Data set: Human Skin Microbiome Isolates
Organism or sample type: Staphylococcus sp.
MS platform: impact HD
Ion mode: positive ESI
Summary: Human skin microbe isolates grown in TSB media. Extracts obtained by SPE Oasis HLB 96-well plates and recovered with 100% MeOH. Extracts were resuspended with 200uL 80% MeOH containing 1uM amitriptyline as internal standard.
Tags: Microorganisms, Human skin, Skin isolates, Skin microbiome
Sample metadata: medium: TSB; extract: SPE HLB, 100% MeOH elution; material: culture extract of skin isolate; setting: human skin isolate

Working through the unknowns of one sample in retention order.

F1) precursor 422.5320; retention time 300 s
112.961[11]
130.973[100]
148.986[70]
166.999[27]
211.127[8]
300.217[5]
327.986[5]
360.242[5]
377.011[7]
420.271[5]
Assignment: Likely inorganic or metal-containing ion. Confidence 0.80.

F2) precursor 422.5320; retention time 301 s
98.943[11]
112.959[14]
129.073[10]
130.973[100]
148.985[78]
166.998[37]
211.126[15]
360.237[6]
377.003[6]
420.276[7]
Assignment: Likely inorganic or metal-containing ion. Confidence 0.80.

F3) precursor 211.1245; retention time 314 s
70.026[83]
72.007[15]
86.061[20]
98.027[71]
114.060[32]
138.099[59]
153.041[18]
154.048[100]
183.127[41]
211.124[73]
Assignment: Unassigned.

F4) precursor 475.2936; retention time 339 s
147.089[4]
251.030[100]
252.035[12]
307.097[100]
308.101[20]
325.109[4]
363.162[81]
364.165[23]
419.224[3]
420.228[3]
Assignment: Tentative composition C26H35N8O+. Another ion of the same compound would help confirm this. Much of the strong signal is not assigned to this ion.

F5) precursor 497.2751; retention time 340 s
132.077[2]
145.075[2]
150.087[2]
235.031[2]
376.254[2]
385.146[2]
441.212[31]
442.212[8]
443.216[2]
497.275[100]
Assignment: Tentative composition C26H34N8NaO+. A better scan would help confirm this. Confidence 0.78.
Annotated peaks: 497.275 C26H34N8NaO+ (precursor) | 441.212 C22H26N8NaO+ (loss of C4H8) | 145.075 C7H10N2Na+

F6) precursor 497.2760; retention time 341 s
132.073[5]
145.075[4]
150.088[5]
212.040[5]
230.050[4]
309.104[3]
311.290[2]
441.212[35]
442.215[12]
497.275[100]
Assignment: Tentative composition C26H34N8NaO+. A better scan would help confirm this. Confidence 0.78.
Annotated peaks: 497.275 C26H34N8NaO+ (precursor) | 441.212 C22H26N8NaO+ (loss of C4H8)

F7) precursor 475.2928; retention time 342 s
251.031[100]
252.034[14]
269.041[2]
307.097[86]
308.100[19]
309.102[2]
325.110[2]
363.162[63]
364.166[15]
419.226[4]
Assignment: Tentative composition C26H35N8O+. Another ion of the same compound would help confirm this. Much of the strong signal is not assigned to this ion.

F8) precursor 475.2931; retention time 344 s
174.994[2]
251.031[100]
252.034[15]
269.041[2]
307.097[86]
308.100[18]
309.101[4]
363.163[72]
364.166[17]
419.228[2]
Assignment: Tentative composition C26H35N8O+. Another ion of the same compound would help confirm this. Much of the strong signal is not assigned to this ion.

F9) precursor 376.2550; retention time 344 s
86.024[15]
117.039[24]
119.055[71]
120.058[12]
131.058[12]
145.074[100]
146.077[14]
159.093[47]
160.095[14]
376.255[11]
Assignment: Small ions: 86.024 C3H4NO2+.

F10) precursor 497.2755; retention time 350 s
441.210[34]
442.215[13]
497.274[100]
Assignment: Tentative composition C27H37N4O5+. A better scan would help confirm this.

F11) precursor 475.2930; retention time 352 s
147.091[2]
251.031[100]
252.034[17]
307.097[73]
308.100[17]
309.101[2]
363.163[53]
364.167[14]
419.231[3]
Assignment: Tentative composition C26H35N8O+. Another ion of the same compound would help confirm this. Much of the strong signal is not assigned to this ion.

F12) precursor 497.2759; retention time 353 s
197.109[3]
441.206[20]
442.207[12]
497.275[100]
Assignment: Tentative composition C27H37N4O5+. A better scan would help confirm this.

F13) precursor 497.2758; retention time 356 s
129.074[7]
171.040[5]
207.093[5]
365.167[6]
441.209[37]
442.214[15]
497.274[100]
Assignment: Tentative composition C27H37N4O5+. A better scan would help confirm this.

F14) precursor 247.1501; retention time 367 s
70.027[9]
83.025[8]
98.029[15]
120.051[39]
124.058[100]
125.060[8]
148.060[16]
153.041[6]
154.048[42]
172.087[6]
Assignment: Unknown.

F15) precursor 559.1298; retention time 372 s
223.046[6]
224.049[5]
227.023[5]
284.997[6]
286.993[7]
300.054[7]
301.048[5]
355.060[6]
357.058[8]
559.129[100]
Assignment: Tentative composition C26H25ClN6NaO3S+. A better scan would help confirm this. Confidence 0.69.
Annotated peaks: 559.129 C26H25ClN6NaO3S+ (precursor) | 223.046 C6H9ClN6Na+
Possible structures for C26H25ClN6O3S [M+Na]+ (probability): N#CCCN(C1CCCC1)S(=O)(=O)c1ccc(Nc2ncc3c(n2)-c2ccc(Cl)cc2NC(=O)C3)cc1 0.08 | [C-]#[N+]CCN(C1CCCC1)S(=O)(=O)c1ccc(Nc2ncc3c(n2)-c2ccc(Cl)cc2NC(=O)C3)cc1 0.03 | other 0.89
